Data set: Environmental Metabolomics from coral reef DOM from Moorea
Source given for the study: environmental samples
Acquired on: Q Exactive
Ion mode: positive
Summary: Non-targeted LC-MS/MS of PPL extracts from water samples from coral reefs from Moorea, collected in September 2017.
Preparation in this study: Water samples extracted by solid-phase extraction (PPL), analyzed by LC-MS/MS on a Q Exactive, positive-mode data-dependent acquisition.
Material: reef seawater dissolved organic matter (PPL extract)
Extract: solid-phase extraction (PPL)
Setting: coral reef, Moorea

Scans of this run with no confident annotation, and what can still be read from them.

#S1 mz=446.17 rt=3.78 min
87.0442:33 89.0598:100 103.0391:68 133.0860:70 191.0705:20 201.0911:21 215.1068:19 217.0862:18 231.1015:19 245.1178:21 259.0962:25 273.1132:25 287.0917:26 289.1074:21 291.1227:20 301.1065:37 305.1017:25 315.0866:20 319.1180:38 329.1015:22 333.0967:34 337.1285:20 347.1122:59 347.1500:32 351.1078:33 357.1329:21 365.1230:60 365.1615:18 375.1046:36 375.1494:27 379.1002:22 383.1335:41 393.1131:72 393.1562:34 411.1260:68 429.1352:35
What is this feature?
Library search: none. Formula: undetermined. Small ions: 133.0860 C6H13O3+, 103.0391 C4H7O3+, 89.0598 C4H9O2+, 87.0442 C4H7O2+. Commonly read as 133.0860 (polyethylene glycol unit), 89.0598 (polyethylene glycol unit), though other structures fit.

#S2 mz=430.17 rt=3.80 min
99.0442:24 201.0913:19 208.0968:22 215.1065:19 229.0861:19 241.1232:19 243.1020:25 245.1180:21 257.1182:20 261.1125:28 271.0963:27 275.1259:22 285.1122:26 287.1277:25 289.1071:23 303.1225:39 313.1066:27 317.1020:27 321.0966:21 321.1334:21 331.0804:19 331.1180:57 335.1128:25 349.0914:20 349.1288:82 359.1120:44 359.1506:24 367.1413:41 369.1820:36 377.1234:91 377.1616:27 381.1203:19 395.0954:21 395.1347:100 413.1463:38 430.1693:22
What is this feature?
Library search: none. Formula: undetermined. Small ions: 99.0442 C5H7O2+.

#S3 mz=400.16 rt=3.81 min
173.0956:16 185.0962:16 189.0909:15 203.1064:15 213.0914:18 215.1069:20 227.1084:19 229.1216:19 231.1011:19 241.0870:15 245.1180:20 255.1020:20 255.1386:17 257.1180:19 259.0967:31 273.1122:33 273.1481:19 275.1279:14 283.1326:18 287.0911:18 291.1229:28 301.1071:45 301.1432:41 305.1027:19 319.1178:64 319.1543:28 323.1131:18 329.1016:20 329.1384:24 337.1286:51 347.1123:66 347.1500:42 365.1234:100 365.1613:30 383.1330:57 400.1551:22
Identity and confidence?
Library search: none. Formula: undetermined.

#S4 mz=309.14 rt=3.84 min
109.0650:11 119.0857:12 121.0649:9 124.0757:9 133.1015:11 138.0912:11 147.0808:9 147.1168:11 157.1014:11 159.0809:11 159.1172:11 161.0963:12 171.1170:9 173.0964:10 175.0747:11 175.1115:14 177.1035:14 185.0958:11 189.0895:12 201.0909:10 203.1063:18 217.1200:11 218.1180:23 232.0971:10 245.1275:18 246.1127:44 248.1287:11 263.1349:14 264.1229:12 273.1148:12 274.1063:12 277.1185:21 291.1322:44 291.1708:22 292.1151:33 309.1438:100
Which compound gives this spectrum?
Likely calcium adduct ion: CaC10H27N3O3S+.

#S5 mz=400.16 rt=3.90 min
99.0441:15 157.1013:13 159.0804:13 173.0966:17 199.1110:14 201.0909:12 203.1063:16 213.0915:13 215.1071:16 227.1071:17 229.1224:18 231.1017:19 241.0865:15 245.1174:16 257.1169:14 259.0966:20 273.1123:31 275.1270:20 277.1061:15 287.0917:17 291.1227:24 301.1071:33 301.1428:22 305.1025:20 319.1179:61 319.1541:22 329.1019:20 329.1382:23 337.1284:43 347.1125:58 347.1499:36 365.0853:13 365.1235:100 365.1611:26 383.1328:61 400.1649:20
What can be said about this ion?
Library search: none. Formula: undetermined. Small ions: 157.1013 C12H13+, 99.0441 C5H7O2+.

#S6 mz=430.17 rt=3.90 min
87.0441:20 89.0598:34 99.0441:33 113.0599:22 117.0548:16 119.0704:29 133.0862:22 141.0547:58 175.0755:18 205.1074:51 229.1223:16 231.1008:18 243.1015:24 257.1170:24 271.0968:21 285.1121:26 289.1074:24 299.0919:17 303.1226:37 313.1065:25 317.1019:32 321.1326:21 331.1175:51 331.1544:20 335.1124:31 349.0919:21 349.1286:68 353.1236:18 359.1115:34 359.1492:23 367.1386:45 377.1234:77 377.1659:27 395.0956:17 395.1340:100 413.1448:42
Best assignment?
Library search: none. Formula: undetermined. Small ions: 141.0547 C7H9O3+, 133.0862 C6H13O3+, 119.0704 C5H11O3+, 117.0548 C5H9O3+, 113.0599 C6H9O2+, 99.0441 C5H7O2+, 89.0598 C4H9O2+, 87.0441 C4H7O2+. Commonly read as 133.0862 (polyethylene glycol unit), 89.0598 (polyethylene glycol unit), though other structures fit.

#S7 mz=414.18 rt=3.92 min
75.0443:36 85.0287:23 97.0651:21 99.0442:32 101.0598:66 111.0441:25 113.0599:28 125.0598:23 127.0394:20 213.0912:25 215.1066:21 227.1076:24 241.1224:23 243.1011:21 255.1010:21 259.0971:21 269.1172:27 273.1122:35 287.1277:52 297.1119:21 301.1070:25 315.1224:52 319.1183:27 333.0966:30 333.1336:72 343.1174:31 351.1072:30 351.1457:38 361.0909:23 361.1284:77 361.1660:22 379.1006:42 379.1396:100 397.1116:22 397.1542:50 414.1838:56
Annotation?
Reads as metal adduct ion. A better scan would help confirm this.

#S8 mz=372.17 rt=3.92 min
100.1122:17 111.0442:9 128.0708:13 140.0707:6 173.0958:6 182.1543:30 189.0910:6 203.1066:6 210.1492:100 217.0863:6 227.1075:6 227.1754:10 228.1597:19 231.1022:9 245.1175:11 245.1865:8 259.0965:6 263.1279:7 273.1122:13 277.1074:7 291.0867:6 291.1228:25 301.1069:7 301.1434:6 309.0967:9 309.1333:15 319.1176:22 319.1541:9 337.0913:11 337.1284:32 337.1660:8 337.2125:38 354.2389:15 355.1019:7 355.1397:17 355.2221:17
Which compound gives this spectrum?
Likely calcium adduct ion: CaC16H30NO6+. A better scan would help confirm this.
